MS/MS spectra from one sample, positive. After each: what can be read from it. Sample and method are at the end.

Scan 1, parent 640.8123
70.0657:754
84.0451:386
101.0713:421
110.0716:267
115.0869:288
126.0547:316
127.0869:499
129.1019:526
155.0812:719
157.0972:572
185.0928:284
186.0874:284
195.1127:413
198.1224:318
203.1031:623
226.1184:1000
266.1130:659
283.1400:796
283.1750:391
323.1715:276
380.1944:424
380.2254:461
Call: By mass alone: 115.0869 C5H11N2O+, 101.0713 C4H9N2O+, 84.0451 C4H6NO+, 70.0657 C4H8N+. Commonly read as 84.0451 (glutamate or glutamine fragment), 70.0657 (proline immonium), though other structures fit. RT = 2.9 min

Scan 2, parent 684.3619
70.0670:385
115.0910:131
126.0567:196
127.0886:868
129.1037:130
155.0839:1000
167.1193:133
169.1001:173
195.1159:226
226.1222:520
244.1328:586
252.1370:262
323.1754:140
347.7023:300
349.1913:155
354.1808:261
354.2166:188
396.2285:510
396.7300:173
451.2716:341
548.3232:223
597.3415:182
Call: By mass alone: 129.1037 C6H13N2O+, 127.0886 C6H11N2O+, 126.0567 C6H8NO2+. RT = 3.1 min

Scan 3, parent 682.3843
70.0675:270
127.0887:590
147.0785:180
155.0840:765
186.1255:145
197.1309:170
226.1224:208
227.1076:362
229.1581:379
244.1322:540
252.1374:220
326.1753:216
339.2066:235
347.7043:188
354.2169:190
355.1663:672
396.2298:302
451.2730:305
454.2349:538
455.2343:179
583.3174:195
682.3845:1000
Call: Unknown. RT = 3.2 min

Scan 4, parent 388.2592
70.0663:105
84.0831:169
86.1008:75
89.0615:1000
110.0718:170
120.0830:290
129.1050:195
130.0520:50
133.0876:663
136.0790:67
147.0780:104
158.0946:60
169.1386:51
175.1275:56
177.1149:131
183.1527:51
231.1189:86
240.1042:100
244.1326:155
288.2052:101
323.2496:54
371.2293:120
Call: Ion formula probably C17H34N5O5+. This spectrum alone may not be enough to confirm it. Much of the strong signal is not assigned to this ion. RT = 3.1 min

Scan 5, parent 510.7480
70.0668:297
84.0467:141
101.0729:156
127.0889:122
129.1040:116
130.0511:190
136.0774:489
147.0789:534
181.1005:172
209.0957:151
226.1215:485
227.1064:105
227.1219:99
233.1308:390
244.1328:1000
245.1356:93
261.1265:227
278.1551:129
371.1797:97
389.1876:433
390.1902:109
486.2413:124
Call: By mass alone: 136.0774 C8H10NO+, 130.0511 C5H8NO3+, 129.1040 C6H13N2O+, 70.0668 C4H8N+. Commonly read as 136.0774 (tyrosine immonium), 70.0668 (proline immonium), though other structures fit. RT = 3.1 min

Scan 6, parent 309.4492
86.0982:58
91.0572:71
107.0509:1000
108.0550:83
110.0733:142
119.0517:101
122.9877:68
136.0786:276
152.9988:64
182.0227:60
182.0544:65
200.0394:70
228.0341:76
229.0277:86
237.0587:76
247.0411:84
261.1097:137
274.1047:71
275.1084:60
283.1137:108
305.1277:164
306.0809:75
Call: By mass alone: 107.0509 C7H7O+. RT = 3.1 min

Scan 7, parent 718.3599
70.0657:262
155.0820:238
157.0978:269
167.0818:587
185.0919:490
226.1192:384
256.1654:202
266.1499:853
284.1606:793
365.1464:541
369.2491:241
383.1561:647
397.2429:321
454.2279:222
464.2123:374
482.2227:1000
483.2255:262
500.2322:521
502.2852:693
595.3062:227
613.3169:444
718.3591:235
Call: Likely formula C30H51N7O13 ([M+H]+, ion C30H52N7O13+). (p = 0.73). RT = 2.9 min.
Peaks:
- 718.3591 = C30H52N7O13+ (precursor)
- 613.3169 = C24H47N5O13+•
- 595.3062 = C26H47N2O13+
- 226.1192 = C10H16N3O3+
- 167.0818 = C8H11N2O2+
- 157.0978 = C7H13N2O2+
- 70.0657 = C4H8N+

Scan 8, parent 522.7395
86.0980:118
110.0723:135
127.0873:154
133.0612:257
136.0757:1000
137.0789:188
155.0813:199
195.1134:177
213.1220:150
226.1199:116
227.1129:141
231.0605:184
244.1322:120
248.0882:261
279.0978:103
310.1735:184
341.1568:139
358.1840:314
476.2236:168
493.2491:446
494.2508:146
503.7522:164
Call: By mass alone: 86.0980 C5H12N+. RT = 2.9 min

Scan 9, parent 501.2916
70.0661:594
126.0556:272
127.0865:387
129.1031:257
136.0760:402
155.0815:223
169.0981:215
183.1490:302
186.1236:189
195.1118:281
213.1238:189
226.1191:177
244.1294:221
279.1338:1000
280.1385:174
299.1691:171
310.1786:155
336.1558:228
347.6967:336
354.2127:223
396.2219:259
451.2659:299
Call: By mass alone: 70.0661 C4H8N+. Commonly read as 70.0661 (proline immonium), though other structures fit. RT = 2.9 min

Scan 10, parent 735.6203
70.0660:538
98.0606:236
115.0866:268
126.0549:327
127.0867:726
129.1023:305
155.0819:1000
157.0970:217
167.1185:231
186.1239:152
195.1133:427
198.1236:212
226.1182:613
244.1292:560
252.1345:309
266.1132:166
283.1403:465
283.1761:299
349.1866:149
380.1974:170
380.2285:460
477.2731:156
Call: By mass alone: 115.0866 C5H11N2O+, 70.0660 C4H8N+. Commonly read as 70.0660 (proline immonium), though other structures fit. RT = 2.9 min

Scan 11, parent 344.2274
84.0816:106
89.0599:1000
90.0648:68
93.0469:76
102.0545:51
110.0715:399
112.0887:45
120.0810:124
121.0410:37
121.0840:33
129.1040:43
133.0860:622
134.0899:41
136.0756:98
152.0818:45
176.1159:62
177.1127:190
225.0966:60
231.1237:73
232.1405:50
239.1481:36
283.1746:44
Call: Tentatively heptaethylene glycol, OCCOCCOCCOCCOCCOCCOCCO (C14H30O8, [M+NH4]+). Likely class: Organooxygen compounds. (p = 0.58). RT = 2.9 min.
Peaks:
- 283.1746 = C12H27O7+ (loss of C2H7NO)
- 231.1237 = C11H19O5+
- 177.1127 = C8H17O4+
- 133.0860 = C6H13O3+
- 89.0599 = C4H9O2+
Structure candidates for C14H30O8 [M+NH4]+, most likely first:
- heptaethylene glycol, OCCOCCOCCOCCOCCOCCOCCO (0.58)
- not listed (0.42)

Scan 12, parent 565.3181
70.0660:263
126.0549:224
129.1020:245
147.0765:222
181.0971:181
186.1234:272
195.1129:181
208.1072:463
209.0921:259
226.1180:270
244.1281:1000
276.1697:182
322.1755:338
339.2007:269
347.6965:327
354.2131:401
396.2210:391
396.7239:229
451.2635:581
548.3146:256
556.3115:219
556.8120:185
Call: By mass alone: 147.0765 C5H11N2O3+, 70.0660 C4H8N+. Commonly read as 70.0660 (proline immonium), though other structures fit. RT = 2.9 min

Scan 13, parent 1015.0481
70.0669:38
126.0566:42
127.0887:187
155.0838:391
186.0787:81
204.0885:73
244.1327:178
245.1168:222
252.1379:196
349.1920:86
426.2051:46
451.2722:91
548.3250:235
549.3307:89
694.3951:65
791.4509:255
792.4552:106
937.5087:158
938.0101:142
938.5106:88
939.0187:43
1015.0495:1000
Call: By mass alone: 126.0566 C6H8NO2+. RT = 3.1 min

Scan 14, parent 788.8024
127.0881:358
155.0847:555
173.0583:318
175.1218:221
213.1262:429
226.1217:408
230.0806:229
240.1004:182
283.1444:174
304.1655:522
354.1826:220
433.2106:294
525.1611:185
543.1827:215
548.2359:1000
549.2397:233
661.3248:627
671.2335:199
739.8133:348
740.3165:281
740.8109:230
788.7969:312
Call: By mass alone: 127.0881 C6H11N2O+. RT = 3.2 min

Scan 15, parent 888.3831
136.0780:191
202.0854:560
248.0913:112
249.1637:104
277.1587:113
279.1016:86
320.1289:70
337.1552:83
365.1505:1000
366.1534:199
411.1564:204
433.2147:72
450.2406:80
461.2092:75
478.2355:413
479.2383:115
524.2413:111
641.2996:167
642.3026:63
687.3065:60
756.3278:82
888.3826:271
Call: Likely formula C39H53N9O15 ([M+H]+, ion C39H54N9O15+). (p = 0.83). RT = 3.1 min.
Peaks:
- 888.3826 = C39H54N9O15+ (precursor)
- 756.3278 = C35H46N7O12+
- 249.1637 = C19H21+
- 202.0854 = C8H8N7+
Structure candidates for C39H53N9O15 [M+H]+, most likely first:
- CC(C)CC(NC(=O)C(Cc1ccc(O)cc1)NC(=O)C(CC(N)=O)NC(=O)C(N)CO)C(=O)NC(Cc1ccc(O)cc1)C(=O)NC(CC(=O)O)C(=O)NC(CC(N)=O)C(=O)O (in silico) (0.15)
- not listed (0.85)

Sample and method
Source: Homo sapiens
Instrument: maXis
Preparation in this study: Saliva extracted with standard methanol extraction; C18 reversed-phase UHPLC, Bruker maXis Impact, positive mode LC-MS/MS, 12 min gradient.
Run details: time: time point 3; material: saliva; extract: methanol
Data set: SEED - Saliva Metabolomics
Tags: SEED, Saliva
